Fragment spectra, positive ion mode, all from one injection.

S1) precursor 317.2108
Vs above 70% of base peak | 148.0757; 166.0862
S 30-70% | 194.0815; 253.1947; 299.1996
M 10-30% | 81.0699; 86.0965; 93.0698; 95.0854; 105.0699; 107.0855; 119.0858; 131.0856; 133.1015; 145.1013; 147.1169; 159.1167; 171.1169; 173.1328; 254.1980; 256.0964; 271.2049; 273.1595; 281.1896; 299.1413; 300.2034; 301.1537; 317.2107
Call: Neutral losses: H2O to 299.1996, 2 H2O to 281.1896, CH2O2 to 271.2049, CH2O2 + H2O to 253.1947. By mass alone: 173.1328 C13H17+, 171.1169 C13H15+, 159.1167 C12H15+, 147.1169 C11H15+, 145.1013 C11H13+, 133.1015 C10H13+, 131.0856 C10H11+, 119.0858 C9H11+, 107.0855 C8H11+, 105.0699 C8H9+, 95.0854 C7H11+, 93.0698 C7H9+, 86.0965 C5H12N+, 81.0699 C6H9+. No confident formula. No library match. tR 3.0 min.

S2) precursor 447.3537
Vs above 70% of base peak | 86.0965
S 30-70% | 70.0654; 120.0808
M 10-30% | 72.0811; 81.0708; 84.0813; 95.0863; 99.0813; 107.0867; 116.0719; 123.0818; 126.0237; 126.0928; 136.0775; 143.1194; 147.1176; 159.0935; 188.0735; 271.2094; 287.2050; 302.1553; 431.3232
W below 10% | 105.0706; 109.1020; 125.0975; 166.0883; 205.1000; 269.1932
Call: By mass alone: 147.1176 C11H15+, 120.0808 C8H10N+, 109.1020 C8H13+, 107.0867 C8H11+, 105.0706 C8H9+, 99.0813 C6H11O+, 95.0863 C7H11+, 86.0965 C5H12N+, 84.0813 C5H10N+, 81.0708 C6H9+, 72.0811 C4H10N+, 70.0654 C4H8N+. Commonly read as 120.0808 (phenylalanine immonium), 86.0965 (leucine or isoleucine immonium), 70.0654 (proline immonium), though other structures fit. No confident formula. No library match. tR 3.0 min.

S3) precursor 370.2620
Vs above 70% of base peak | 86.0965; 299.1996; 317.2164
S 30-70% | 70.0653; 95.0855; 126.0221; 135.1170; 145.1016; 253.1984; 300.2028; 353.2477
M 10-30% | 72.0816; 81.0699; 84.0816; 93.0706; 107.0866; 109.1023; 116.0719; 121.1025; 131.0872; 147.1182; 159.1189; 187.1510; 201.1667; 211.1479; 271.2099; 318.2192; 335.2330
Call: By mass alone: 145.1016 C11H13+, 135.1170 C10H15+, 116.0719 C5H10NO2+, 109.1023 C8H13+, 107.0866 C8H11+, 95.0855 C7H11+, 93.0706 C7H9+, 86.0965 C5H12N+, 84.0816 C5H10N+, 81.0699 C6H9+, 72.0816 C4H10N+, 70.0653 C4H8N+. Commonly read as 86.0965 (leucine or isoleucine immonium), 84.0816 (lysine or pipecolate immonium), 70.0653 (proline immonium), though other structures fit. No confident formula. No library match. tR 3.0 min.

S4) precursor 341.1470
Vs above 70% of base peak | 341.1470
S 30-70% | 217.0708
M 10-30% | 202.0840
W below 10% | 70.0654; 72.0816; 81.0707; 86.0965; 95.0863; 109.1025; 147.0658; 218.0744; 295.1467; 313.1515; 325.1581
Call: Best ion formula, uncertain: C17H22N2NaO4+. This scan alone may not settle the call. tR 3.0 min.
Peaks: m/z 70.0654 C4H8N+ | m/z 72.0816 C4H10N+ | m/z 81.0707 C6H9+ | m/z 86.0965 C5H12N+ | m/z 95.0863 C7H11+ | m/z 147.0658 C6H11O4+ | m/z 202.0840 C10H13NNaO2+ | m/z 217.0708 C10H12NNaO3+• | m/z 313.1515 C16H22N2NaO3+ loss of CO | m/z 341.1470 precursor

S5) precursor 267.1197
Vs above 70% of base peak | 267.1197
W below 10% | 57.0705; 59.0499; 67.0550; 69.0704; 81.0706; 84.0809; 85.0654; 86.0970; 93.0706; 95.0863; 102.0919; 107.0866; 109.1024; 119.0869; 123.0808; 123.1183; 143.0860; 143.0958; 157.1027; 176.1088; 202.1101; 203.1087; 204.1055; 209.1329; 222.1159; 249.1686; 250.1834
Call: By mass alone: 143.0860 C11H11+, 109.1024 C8H13+, 107.0866 C8H11+, 95.0863 C7H11+, 93.0706 C7H9+, 84.0809 C5H10N+, 81.0706 C6H9+, 69.0704 C5H9+, 67.0550 C5H7+, 59.0499 C3H7O+, 57.0705 C4H9+. Commonly read as 84.0809 (lysine or pipecolate immonium), though other structures fit. No confident formula. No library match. tR 3.1 min.

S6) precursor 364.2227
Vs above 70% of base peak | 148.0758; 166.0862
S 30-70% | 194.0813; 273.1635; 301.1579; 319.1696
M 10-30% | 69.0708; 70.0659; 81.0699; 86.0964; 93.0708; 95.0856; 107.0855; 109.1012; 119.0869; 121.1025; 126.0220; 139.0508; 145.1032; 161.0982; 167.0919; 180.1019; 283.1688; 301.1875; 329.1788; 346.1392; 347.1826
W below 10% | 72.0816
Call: Best ion formula, uncertain: C19H30N3O4+. This scan alone may not settle the call. tR 3.1 min.
Peaks: m/z 69.0708 C5H9+ | m/z 70.0659 C4H8N+ | m/z 72.0816 C4H10N+ | m/z 81.0699 C6H9+ | m/z 86.0964 C5H12N+ | m/z 93.0708 C7H9+ | m/z 95.0856 C7H11+ | m/z 107.0855 C8H11+ | m/z 109.1012 C8H13+ | m/z 139.0508 C6H7N2O2+ | m/z 148.0758 C9H10NO+ | m/z 166.0862 C9H12NO2+ | m/z 180.1019 C10H14NO2+ | m/z 194.0813 C10H12NO3+

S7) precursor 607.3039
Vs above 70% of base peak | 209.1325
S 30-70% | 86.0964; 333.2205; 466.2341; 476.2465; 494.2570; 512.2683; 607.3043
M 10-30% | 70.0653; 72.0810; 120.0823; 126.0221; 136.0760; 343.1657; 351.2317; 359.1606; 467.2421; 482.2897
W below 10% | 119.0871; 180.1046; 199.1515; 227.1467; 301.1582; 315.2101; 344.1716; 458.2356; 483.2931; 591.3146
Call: By mass alone: 86.0964 C5H12N+, 72.0810 C4H10N+, 70.0653 C4H8N+. Commonly read as 86.0964 (leucine or isoleucine immonium), 70.0653 (proline immonium), though other structures fit. No confident formula. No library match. tR 3.1 min.

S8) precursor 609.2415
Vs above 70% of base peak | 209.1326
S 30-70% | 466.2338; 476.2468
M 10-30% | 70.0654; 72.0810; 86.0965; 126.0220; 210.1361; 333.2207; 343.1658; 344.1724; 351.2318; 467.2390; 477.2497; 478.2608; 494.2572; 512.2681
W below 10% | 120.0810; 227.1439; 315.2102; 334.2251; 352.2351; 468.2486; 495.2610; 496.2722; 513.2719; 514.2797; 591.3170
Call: By mass alone: 120.0810 C8H10N+, 86.0965 C5H12N+, 72.0810 C4H10N+, 70.0654 C4H8N+. Commonly read as 86.0965 (leucine or isoleucine immonium), though other structures fit. No confident formula. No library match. tR 3.1 min.

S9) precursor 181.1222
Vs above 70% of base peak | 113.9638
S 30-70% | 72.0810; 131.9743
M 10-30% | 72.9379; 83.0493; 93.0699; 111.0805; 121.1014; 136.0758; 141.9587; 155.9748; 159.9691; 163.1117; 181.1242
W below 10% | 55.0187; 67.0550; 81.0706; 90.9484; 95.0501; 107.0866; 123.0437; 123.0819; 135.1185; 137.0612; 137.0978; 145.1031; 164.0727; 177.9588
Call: Composition C11H17O2+; not identified further. This scan alone may not settle the call. Much of the strong signal is not assigned to this ion. tR 3.1 min.

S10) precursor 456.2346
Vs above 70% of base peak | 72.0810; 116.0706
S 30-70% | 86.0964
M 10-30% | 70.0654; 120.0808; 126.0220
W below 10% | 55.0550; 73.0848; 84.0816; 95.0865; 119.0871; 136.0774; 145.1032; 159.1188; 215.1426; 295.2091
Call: By mass alone: 120.0808 C8H10N+, 116.0706 C5H10NO2+, 95.0865 C7H11+, 86.0964 C5H12N+, 84.0816 C5H10N+, 72.0810 C4H10N+, 70.0654 C4H8N+, 55.0550 C4H7+. Commonly read as 86.0964 (leucine or isoleucine immonium), 70.0654 (proline immonium), though other structures fit. No confident formula. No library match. tR 3.1 min.

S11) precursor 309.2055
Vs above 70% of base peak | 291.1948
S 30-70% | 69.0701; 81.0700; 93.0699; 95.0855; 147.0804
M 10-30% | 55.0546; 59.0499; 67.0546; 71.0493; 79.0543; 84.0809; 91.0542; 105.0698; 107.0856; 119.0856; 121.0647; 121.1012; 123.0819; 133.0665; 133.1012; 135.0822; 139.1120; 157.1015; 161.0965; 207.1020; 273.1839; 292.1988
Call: Neutral losses: H2O to 291.1948, 2 H2O to 273.1839. By mass alone: 133.1012 C10H13+, 121.1012 C9H13+, 119.0856 C9H11+, 107.0856 C8H11+, 105.0698 C8H9+, 95.0855 C7H11+, 93.0699 C7H9+, 91.0542 C7H7+, 84.0809 C5H10N+, 81.0700 C6H9+, 79.0543 C6H7+, 69.0701 C5H9+, 67.0546 C5H7+, 59.0499 C3H7O+, 55.0546 C4H7+. Commonly read as 91.0542 (benzyl or tropylium), 84.0809 (lysine or pipecolate immonium), though other structures fit. No confident formula. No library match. tR 3.1 min.

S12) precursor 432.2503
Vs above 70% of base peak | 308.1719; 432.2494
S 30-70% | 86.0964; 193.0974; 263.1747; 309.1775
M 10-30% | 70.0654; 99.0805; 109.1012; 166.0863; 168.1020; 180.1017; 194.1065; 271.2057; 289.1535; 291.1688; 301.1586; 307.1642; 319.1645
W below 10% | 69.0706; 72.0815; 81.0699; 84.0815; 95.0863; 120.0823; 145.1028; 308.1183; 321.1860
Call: By mass alone: 109.1012 C8H13+, 95.0863 C7H11+, 86.0964 C5H12N+, 84.0815 C5H10N+, 81.0699 C6H9+, 72.0815 C4H10N+, 70.0654 C4H8N+, 69.0706 C5H9+. Commonly read as 86.0964 (leucine or isoleucine immonium), though other structures fit. No confident formula. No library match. tR 3.1 min.

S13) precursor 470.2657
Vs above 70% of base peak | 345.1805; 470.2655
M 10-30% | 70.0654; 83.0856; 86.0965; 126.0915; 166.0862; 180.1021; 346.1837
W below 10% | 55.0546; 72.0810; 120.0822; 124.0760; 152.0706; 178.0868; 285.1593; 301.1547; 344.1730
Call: By mass alone: 86.0965 C5H12N+, 83.0856 C6H11+, 72.0810 C4H10N+, 70.0654 C4H8N+, 55.0546 C4H7+. No confident formula. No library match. tR 3.1 min.

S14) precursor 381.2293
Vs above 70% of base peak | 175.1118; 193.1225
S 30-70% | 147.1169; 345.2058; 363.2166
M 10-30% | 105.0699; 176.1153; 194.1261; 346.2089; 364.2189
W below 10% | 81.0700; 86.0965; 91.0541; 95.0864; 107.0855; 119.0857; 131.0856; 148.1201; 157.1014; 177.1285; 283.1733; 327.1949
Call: C21H33O6+; most likely C21H32O6 as [M+H]+. No structure assigned. tR 3.1 min.
Peaks: m/z 81.0700 C6H9+ | m/z 91.0541 C7H7+ | m/z 95.0864 C7H11+ | m/z 105.0699 C8H9+ | m/z 107.0855 C8H11+ | m/z 119.0857 C9H11+ | m/z 131.0856 C10H11+ | m/z 147.1169 C11H15+ | m/z 157.1014 C12H13+ | m/z 175.1118 C12H15O+ | m/z 177.1285 C12H17O+ | m/z 193.1225 C12H17O2+ | m/z 327.1949 C21H27O3+ loss of 3 H2O | m/z 345.2058 C21H29O4+ loss of 2 H2O | m/z 363.2166 C21H31O5+ loss of H2O

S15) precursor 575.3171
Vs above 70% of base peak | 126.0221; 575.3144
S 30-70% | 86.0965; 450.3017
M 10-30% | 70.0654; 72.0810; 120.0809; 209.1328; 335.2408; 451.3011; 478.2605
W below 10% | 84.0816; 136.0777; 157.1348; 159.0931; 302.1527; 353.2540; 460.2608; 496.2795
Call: Best ion formula, uncertain: C26H44N6NaO7+. This spectrum alone may not be enough to confirm it. tR 3.1 min.
Peaks: m/z 70.0654 C4H8N+ | m/z 72.0810 C4H10N+ | m/z 84.0816 C5H10N+ | m/z 86.0965 C5H12N+ | m/z 120.0809 C8H10N+ | m/z 157.1348 C8H17N2O+ | m/z 209.1328 C16H17+ | m/z 450.3017 C21H41N5NaO4+ | m/z 478.2605 C21H37N5NaO6+ loss of C5H7NO | m/z 575.3144 precursor

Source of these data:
Organism or sample type: Mus musculus
Acquired on: Q-Exactive
Preparation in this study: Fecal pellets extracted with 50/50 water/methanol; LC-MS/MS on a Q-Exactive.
Setting: On counter
Material: feces
Latitude and longitude as deposited: 32.84 N, 117.26 W
Treatment: room air control
Cage: 12
Medium: high-fat diet
Dose: 4 weeks
Genotype: LDLR knockout
Extract: 50/50 water/methanol
Time: collection 9
Title: Mouse Fecal Metabolites
MassIVE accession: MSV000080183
